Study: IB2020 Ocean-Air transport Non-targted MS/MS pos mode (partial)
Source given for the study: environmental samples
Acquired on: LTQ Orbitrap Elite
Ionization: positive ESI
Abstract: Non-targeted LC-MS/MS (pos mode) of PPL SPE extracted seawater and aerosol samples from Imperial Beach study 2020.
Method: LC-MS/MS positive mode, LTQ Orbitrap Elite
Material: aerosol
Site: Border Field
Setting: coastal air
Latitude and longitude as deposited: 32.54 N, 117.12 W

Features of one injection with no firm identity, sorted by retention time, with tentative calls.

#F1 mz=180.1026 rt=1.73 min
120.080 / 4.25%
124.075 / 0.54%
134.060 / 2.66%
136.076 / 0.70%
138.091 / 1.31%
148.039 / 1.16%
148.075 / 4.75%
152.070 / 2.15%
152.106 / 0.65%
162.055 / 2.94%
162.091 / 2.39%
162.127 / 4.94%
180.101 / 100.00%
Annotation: Neutral losses: H2O to 162.091, CH4O to 148.075, C2H6O to 134.060, C2H4O2 to 120.080. Fragments with one fitting formula: 152.106 C9H14NO+, 152.070 C8H10NO2+, 138.091 C8H12NO+, 136.076 C8H10NO+, 124.075 C7H10NO+, 120.080 C8H10N+.

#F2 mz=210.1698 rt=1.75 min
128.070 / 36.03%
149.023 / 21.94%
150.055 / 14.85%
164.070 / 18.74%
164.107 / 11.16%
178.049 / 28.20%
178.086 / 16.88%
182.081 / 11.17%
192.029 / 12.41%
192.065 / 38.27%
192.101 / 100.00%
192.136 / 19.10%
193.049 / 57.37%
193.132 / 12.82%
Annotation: Tentative composition C9H24NO4+. This ion alone may not settle the call.

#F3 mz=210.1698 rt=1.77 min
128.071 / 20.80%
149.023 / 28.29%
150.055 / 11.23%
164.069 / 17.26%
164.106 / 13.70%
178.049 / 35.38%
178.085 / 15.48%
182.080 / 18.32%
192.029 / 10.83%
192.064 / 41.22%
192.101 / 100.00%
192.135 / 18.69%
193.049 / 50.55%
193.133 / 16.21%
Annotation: Tentative composition C9H24NO4+. This ion alone may not settle the call.

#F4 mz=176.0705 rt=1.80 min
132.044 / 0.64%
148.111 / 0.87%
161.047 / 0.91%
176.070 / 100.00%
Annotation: Likely formula C10H9NO2 ([M+H]+, ion C10H10NO2+).
Annotated peaks: 132.044: C8H6NO+ (C2H4O lost); 161.047: C9H7NO2+•; 176.070: precursor

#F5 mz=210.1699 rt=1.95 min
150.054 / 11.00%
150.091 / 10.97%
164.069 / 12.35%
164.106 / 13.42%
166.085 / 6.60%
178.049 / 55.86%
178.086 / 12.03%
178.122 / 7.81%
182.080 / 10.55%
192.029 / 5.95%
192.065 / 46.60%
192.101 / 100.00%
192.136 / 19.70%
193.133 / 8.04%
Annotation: Tentative composition C9H24NO4+. This ion alone may not settle the call.

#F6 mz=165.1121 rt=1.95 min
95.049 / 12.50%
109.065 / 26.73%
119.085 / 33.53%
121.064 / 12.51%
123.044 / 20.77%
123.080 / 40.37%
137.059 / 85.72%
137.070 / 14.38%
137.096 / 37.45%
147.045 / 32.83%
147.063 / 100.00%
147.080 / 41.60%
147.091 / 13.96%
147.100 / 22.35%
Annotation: Ion formula C7H17O4+; adduct and structure open. A better scan would help confirm this.

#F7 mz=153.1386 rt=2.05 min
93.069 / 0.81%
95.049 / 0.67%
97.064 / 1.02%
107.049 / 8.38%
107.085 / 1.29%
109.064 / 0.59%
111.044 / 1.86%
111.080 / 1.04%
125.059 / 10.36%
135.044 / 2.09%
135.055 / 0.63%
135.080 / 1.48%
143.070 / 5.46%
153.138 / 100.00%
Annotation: Tentative composition C9H17N2+. This spectrum alone may not be enough to confirm it.

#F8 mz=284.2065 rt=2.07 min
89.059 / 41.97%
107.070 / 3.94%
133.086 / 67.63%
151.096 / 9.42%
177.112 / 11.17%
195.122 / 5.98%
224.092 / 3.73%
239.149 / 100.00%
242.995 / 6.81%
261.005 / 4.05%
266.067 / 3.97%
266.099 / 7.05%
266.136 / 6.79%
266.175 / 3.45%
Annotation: [M+NH4]+ of C12H26O6; best candidate, uncertain: 3,6,9,12,15-Pentaoxaheptadecan-1-ol, CCOCCOCCOCCOCCOCCO. Likely class: Organooxygen compounds.
Annotated peaks: 89.059: C4H9O2+; 133.086: C6H13O3+; 151.096: C6H15O4+; 195.122: C8H19O5+ (C4H11NO lost); 239.149: C10H23O6+ (C2H7N lost)
Chance of each structure for C12H26O6 [M+NH4]+: 0.52 3,6,9,12,15-Pentaoxaheptadecan-1-ol, CCOCCOCCOCCOCCOCCO; 0.48 something else

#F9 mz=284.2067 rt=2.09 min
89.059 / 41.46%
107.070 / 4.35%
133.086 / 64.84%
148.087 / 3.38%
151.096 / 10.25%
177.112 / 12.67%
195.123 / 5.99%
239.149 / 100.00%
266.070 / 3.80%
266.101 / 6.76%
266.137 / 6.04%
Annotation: [M+NH4]+ of C12H26O6; best candidate, uncertain: 3,6,9,12,15-Pentaoxaheptadecan-1-ol, CCOCCOCCOCCOCCOCCO. Likely class: Organooxygen compounds.
Annotated peaks: 89.059: C4H9O2+; 107.070: C4H11O3+; 133.086: C6H13O3+; 151.096: C6H15O4+; 195.123: C8H19O5+ (C4H11NO lost); 239.149: C10H23O6+ (C2H7N lost)
Chance of each structure for C12H26O6 [M+NH4]+: 0.53 3,6,9,12,15-Pentaoxaheptadecan-1-ol, CCOCCOCCOCCOCCOCCO; 0.47 something else

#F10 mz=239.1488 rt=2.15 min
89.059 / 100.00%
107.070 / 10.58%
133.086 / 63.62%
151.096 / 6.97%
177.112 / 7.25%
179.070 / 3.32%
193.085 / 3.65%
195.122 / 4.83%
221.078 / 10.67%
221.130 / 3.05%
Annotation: Likely pentaethylene glycol, OCCOCCOCCOCCOCCO or a close isomer (C10H22O6, [M+H]+). Likely class: Organooxygen compounds.
Annotated peaks: 89.059: C4H9O2+; 107.070: C4H11O3+; 133.086: C6H13O3+; 151.096: C6H15O4+ (C4H8O2 lost); 177.112: C8H17O4+ (C2H6O2 lost); 195.122: C8H19O5+ (C2H4O lost)
Chance of each structure for C10H22O6 [M+H]+: 0.50 pentaethylene glycol, OCCOCCOCCOCCOCCO; 0.50 something else

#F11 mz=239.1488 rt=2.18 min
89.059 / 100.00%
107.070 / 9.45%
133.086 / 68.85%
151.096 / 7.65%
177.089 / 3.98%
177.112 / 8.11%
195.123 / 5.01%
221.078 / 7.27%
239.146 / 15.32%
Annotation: [M+H]+ of C10H22O6; best candidate, uncertain: pentaethylene glycol, OCCOCCOCCOCCOCCO. Likely class: Organooxygen compounds.
Annotated peaks: 89.059: C4H9O2+; 107.070: C4H11O3+; 133.086: C6H13O3+; 151.096: C6H15O4+ (C4H8O2 lost); 177.112: C8H17O4+ (C2H6O2 lost); 195.123: C8H19O5+ (C2H4O lost); 239.146: precursor
Chance of each structure for C10H22O6 [M+H]+: 0.50 pentaethylene glycol, OCCOCCOCCOCCOCCO; 0.50 something else

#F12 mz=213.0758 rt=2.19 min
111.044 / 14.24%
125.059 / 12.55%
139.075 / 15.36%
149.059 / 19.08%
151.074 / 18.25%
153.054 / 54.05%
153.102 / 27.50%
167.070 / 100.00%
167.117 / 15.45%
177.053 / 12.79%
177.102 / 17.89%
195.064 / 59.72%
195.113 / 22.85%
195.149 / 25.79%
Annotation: Likely formula C10H12O5 ([M+H]+, ion C10H13O5+).
Annotated peaks: 111.044: C6H7O2+; 125.059: C7H9O2+ (C3H4O3 lost); 139.075: C8H11O2+ (C2H2O3 lost); 149.059: C9H9O2+ (CH2O2 + H2O lost); 153.054: C8H9O3+ (C2H4O2 lost); 167.070: C9H11O3+ (CH2O2 lost); 177.053: C10H9O3+ (2 H2O lost); 195.064: C10H11O4+ (H2O lost)

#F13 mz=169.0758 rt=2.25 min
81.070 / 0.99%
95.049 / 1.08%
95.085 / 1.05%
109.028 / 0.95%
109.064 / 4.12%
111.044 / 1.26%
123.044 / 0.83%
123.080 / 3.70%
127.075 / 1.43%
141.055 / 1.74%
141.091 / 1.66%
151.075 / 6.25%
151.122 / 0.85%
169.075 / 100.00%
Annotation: Fragments with one fitting formula: 95.085 C7H11+, 81.070 C6H9+.

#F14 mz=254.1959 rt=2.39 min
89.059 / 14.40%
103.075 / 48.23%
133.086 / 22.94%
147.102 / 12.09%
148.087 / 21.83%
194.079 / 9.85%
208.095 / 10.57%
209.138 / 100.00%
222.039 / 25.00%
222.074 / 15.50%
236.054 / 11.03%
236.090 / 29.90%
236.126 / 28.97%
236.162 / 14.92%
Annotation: Likely formula C11H24O5 ([M+NH4]+, ion C11H28NO5+).
Annotated peaks: 89.059: C4H9O2+; 103.075: C5H11O2+; 133.086: C6H13O3+; 209.138: C9H21O5+ (C2H7N lost)
Chance of each structure for C11H24O5 [M+NH4]+: 0.15 1-[2-[2-(2-ethoxyethoxy)ethoxy]ethoxy]-2-methoxyethane, CCOCCOCCOCCOCCOC; 0.85 something else

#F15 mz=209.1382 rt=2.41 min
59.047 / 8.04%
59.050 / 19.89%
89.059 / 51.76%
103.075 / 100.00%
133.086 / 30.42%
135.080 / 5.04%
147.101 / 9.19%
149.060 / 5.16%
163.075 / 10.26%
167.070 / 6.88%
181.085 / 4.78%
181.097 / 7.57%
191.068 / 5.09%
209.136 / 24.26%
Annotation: Likely COCCOCCOCCOCCO (C9H20O5, [M+H]+).
Annotated peaks: 59.050: C3H7O+; 89.059: C4H9O2+; 103.075: C5H11O2+ (piece *CCOCCOC); 133.086: C6H13O3+ (C3H8O2 lost); 147.101: C7H15O3+ (piece *CCOCCOCCOC); 209.136: precursor
Chance of each structure for C9H20O5 [M+H]+: 0.80 COCCOCCOCCOCCO; 0.20 something else

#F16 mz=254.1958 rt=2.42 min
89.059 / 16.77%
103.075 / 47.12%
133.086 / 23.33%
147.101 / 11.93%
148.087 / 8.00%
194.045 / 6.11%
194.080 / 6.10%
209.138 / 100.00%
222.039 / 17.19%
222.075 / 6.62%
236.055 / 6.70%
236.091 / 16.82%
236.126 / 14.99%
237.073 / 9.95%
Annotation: Likely formula C11H24O5 ([M+NH4]+, ion C11H28NO5+). Likely class: Organooxygen compounds.
Annotated peaks: 89.059: C4H9O2+; 103.075: C5H11O2+; 133.086: C6H13O3+; 209.138: C9H21O5+ (C2H7N lost)
Chance of each structure for C11H24O5 [M+NH4]+: 0.15 1-[2-[2-(2-ethoxyethoxy)ethoxy]ethoxy]-2-methoxyethane, CCOCCOCCOCCOCCOC; 0.85 something else

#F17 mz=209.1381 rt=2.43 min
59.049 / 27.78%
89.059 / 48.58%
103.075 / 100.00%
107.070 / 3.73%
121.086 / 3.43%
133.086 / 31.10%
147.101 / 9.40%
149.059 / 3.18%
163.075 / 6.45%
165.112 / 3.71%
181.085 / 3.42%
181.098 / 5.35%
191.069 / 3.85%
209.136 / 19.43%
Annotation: Likely COCCOCCOCCOCCO (C9H20O5, [M+H]+).
Annotated peaks: 59.049: C3H7O+; 89.059: C4H9O2+; 103.075: C5H11O2+ (piece *CCOCCOC); 133.086: C6H13O3+ (C3H8O2 lost); 147.101: C7H15O3+ (piece *CCOCCOCCOC); 209.136: precursor
Chance of each structure for C9H20O5 [M+H]+: 0.81 COCCOCCOCCOCCO; 0.19 something else

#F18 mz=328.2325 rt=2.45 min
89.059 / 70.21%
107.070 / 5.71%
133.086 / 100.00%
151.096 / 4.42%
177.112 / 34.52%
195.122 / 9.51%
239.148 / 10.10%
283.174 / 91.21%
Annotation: Likely formula C14H30O7 ([M+NH4]+, ion C14H34NO7+). Likely class: Organooxygen compounds.
Annotated peaks: 89.059: C4H9O2+; 107.070: C4H11O3+; 133.086: C6H13O3+; 151.096: C6H15O4+; 177.112: C8H17O4+; 195.122: C8H19O5+; 239.148: C10H23O6+ (C4H11NO lost); 283.174: C12H27O7+ (C2H7N lost)
Chance of each structure for C14H30O7 [M+NH4]+: 0.61 CCOCCOCCOCCOCCOCCOCCO; 0.39 something else

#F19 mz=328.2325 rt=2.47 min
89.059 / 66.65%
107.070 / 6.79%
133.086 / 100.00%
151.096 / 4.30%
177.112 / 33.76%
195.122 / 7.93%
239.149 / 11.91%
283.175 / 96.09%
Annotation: Likely formula C14H30O7 ([M+NH4]+, ion C14H34NO7+). Likely class: Organooxygen compounds.
Annotated peaks: 89.059: C4H9O2+; 107.070: C4H11O3+; 133.086: C6H13O3+; 151.096: C6H15O4+; 177.112: C8H17O4+; 195.122: C8H19O5+; 239.149: C10H23O6+ (C4H11NO lost); 283.175: C12H27O7+ (C2H7N lost)
Chance of each structure for C14H30O7 [M+NH4]+: 0.61 CCOCCOCCOCCOCCOCCOCCO; 0.39 something else

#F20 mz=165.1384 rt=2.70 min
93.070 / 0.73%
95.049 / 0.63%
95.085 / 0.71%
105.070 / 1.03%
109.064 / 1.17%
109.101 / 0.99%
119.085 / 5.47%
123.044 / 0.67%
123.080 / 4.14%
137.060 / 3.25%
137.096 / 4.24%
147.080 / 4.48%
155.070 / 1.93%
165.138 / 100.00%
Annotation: Fragments with one fitting formula: 119.085 C9H11+, 109.101 C8H13+, 105.070 C8H9+, 95.085 C7H11+, 93.070 C7H9+.

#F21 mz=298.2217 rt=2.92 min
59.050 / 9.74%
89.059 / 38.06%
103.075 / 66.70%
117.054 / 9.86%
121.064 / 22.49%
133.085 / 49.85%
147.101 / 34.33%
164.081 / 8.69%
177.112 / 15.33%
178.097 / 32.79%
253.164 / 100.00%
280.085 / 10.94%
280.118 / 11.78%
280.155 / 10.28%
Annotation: Likely formula C13H28O6 ([M+NH4]+, ion C13H32NO6+). Likely class: Organooxygen compounds.
Annotated peaks: 59.050: C3H7O+; 89.059: C4H9O2+; 103.075: C5H11O2+; 117.054: C5H9O3+; 121.064: C8H9O+; 133.085: C6H13O3+; 147.101: C7H15O3+; 253.164: C11H25O6+ (C2H7N lost)

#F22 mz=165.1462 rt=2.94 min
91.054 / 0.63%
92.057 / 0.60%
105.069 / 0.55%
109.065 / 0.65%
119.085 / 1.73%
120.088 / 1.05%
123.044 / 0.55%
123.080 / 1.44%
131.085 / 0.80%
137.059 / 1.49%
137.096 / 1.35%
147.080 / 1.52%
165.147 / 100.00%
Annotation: Tentative composition C11H18N+. What was isolated is the M+1 isotope of that ion.

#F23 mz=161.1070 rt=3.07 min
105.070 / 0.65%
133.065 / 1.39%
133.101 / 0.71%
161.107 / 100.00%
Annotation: Likely formula C10H12N2 ([M+H]+, ion C10H13N2+).

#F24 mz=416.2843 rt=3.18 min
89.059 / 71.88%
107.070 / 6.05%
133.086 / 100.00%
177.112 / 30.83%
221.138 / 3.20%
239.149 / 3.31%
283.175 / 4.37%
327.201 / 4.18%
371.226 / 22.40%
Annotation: Likely formula C18H38O9 ([M+NH4]+, ion C18H42NO9+). Likely class: Organooxygen compounds.
Annotated peaks: 89.059: C4H9O2+; 107.070: C4H11O3+; 133.086: C6H13O3+; 177.112: C8H17O4+; 283.175: C12H27O7+; 327.201: C14H31O8+ (C4H11NO lost); 371.226: C16H35O9+ (C2H7N lost)
Chance of each structure for C18H38O9 [M+NH4]+: 0.41 3,6,9,12,15,18,21,24-octaoxahexacosan-1-ol, CCOCCOCCOCCOCCOCCOCCOCCOCCO; 0.59 something else

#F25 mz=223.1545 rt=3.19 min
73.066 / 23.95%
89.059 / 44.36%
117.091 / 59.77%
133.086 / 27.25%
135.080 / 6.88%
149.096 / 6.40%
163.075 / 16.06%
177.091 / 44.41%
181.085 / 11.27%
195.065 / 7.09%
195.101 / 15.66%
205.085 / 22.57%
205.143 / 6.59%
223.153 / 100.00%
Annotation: Likely 3,6,9,12-Tetraoxatetradecan-1-ol, CCOCCOCCOCCOCCO (C10H22O5, [M+H]+).

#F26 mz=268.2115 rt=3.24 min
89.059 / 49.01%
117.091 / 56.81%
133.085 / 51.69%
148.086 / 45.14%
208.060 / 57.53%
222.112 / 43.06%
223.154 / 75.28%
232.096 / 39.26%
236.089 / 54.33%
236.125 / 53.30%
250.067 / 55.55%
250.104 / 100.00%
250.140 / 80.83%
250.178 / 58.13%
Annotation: Tentative composition C12H30NO5+. A better scan would help confirm this.

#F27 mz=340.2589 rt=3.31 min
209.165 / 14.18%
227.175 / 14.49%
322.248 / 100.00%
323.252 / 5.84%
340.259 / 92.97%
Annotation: Likely O=C1CCCCCNC(=O)CCCCCNC(=O)CCCCCN1 (C18H33N3O3, [M+H]+). Likely class: Lactams.
Annotated peaks: 209.165: C12H21N2O+; 227.175: C12H23N2O2+; 322.248: C18H32N3O2+ (H2O lost); 340.259: precursor
Chance of each structure for C18H33N3O3 [M+H]+: 0.75 O=C1CCCCCNC(=O)CCCCCNC(=O)CCCCCN1; 0.25 something else

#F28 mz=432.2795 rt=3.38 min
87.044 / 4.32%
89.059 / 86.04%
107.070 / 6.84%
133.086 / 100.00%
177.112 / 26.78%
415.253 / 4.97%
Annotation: Likely Nonaethylene glycol, OCCOCCOCCOCCOCCOCCOCCOCCOCCO (C18H38O10, [M+NH4]+).
Annotated peaks: 87.044: C4H7O2+; 89.059: C4H9O2+ (piece *CCOCCO); 107.070: C4H11O3+ (piece *OCCOCCO); 133.086: C6H13O3+ (piece *CCOCCOCCO); 177.112: C8H17O4+ (piece *CCOCCOCCOCCO); 415.253: C18H39O10+ (NH3 lost)
Chance of each structure for C18H38O10 [M+NH4]+: 0.88 Nonaethylene glycol, OCCOCCOCCOCCOCCOCCOCCOCCOCCO; 0.12 something else

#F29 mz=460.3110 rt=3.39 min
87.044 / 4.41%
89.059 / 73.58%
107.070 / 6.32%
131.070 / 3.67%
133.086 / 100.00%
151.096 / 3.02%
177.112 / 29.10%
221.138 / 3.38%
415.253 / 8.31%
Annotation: [M+NH4]+ of C20H42O10; best candidate, uncertain: PEG-10EO, CCOCCOCCOCCOCCOCCOCCOCCOCCOCCO. Likely class: Organooxygen compounds.
Annotated peaks: 87.044: C4H7O2+; 89.059: C4H9O2+; 107.070: C4H11O3+; 133.086: C6H13O3+; 177.112: C8H17O4+; 415.253: C18H39O10+ (C2H7N lost)
Chance of each structure for C20H42O10 [M+NH4]+: 0.54 PEG-10EO, CCOCCOCCOCCOCCOCCOCCOCCOCCOCCO; 0.46 something else
